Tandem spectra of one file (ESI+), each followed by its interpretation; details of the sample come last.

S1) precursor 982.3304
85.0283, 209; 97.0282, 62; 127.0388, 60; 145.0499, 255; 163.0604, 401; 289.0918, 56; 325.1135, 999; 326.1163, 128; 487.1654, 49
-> By mass alone: 163.0604 C6H11O5+, 85.0283 C4H5O2+. No formula scored well. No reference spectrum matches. It comes off at 354 s.

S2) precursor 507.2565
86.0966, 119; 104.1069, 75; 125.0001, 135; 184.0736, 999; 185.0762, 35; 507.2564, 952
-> By mass alone: 104.1069 C5H14NO+, 86.0966 C5H12N+. No formula scored well. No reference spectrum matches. It comes off at 801 s.

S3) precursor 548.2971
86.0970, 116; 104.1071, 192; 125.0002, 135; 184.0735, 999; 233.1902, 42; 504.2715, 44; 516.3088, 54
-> Tentative composition C24H48NNaO9P+. Another ion of the same compound would help confirm this. (p = 0.87). It comes off at 814 s.
Peak formulas, by exact mass: 233.1902 C16H25O+; 104.1071 C5H14NO+; 86.0970 C5H12N+

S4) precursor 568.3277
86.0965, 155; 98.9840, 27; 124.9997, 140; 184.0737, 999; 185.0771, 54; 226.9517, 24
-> A weak lead: PC 18:1;O2, C26H50NO10P, [M+H]+. (p = 0.89). It comes off at 1045 s.
Peak formulas, by exact mass: 184.0737 C5H15NO4P+; 124.9997 C2H6O4P+; 86.0965 C5H12N+

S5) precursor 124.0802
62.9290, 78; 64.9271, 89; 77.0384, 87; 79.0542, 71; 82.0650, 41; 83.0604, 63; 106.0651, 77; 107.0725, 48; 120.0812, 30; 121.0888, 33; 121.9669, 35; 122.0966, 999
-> No formula scored well. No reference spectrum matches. It comes off at 1567 s.

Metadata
Species: Pseudo-nitzschia multistriata
Acquired on: Bruker Daltonics maXis series
Material: cell pellet endo-metabolites
Medium: artificial sea water
Study: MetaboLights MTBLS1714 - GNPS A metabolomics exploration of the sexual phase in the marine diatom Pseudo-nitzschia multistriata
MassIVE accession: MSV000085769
